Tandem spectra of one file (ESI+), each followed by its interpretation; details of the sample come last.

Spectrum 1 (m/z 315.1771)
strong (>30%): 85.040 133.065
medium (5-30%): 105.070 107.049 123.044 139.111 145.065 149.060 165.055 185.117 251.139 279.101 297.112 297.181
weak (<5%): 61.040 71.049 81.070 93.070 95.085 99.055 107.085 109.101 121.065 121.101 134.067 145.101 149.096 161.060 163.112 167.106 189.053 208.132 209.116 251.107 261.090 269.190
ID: By mass alone: 139.111 C9H15O+, 107.049 C7H7O+, 105.070 C8H9+, 85.040 C3H5N2O+. Tentative formulas, best first: C12H23N6O4+ (70% of fragment height). It comes off at 3.6 min.

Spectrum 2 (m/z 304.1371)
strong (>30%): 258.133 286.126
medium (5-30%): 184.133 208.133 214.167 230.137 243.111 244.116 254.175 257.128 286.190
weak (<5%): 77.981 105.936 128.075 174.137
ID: Best ion formula, uncertain: C16H19N2O4+. What was isolated is the M+1 isotope of that ion. It comes off at 3.6 min.

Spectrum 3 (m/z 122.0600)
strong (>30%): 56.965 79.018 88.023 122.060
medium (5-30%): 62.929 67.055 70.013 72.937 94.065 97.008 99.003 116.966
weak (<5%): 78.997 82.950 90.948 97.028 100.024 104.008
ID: Best ion formula, uncertain: C7H8NO+. It comes off at 3.7 min.

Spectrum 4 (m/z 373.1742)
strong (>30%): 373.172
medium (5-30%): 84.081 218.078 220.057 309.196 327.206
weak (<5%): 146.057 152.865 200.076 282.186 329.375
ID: Best ion formula, uncertain: C18H26N2NaO5+. This scan alone may not settle the call. (p = 0.74). It comes off at 3.7 min.
Assigned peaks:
- 373.172 C18H26N2NaO5+ precursor
- 218.078 C10H13NNaO3+
- 146.057 C7H9NNaO+
- 84.081 C5H10N+

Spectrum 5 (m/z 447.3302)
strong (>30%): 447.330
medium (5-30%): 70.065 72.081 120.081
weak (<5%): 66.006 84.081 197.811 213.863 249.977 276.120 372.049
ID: By mass alone: 120.081 C8H10N+, 84.081 C5H10N+, 72.081 C4H10N+, 70.065 C4H8N+. It comes off at 3.7 min.

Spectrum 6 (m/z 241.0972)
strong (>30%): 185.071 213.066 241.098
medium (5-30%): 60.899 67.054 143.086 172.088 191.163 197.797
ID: [M+H]+ of C14H12N2O2, probably CCOC(=O)c1cc2c(cn1)[nH]c1ccccc12. Likely class: Indoles and derivatives. (p = 0.81). It comes off at 3.7 min.
Assigned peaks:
- 241.098 C14H13N2O2+ precursor
- 213.066 C12H9N2O2+ loss of C2H4
- 185.071 C11H9N2O+ loss of C3H4O
- 143.086 C11H11+ loss of C3H2N2O2
- 67.054 C5H7+
Chance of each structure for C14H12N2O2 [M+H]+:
- 0.81 CCOC(=O)c1cc2c(cn1)[nH]c1ccccc12
- 0.19 other

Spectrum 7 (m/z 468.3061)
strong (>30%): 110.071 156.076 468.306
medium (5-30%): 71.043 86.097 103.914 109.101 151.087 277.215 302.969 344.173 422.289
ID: Best ion formula, uncertain: C24H42N3O6+. (p = 0.50). It comes off at 3.8 min.
Assigned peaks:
- 468.306 C24H42N3O6+ precursor
- 277.215 C16H27N3O+•
- 156.076 C6H10N3O2+
- 151.087 C8H11N2O+
- 110.071 C5H8N3+
- 109.101 C8H13+
- 86.097 C5H12N+
Chance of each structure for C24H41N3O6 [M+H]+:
- 0.11 CCCCCCCCC1OOC(CCCCCCCC(=O)NC(Cc2cnc[nH]2)C(=O)O)O1 (in silico)
- 0.89 other

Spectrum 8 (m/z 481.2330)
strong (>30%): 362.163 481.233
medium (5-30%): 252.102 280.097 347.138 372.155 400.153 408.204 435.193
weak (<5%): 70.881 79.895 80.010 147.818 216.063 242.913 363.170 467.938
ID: Tentative formulas, best first: C27H33N2O6+ (70% of fragment height). Top candidate: [M+H]+ of C27H32N2O6. Under C27H33N2O6+: assigned ions: 400.153 C25H22NO4+, 363.170 C22H23N2O3+, 347.138 C21H19N2O3+, 280.097 C17H14NO3+, 252.102 C16H14NO2+. It comes off at 3.9 min.

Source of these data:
Source given for the study: environmental samples
Mass spectrometer: Q Exactive
Study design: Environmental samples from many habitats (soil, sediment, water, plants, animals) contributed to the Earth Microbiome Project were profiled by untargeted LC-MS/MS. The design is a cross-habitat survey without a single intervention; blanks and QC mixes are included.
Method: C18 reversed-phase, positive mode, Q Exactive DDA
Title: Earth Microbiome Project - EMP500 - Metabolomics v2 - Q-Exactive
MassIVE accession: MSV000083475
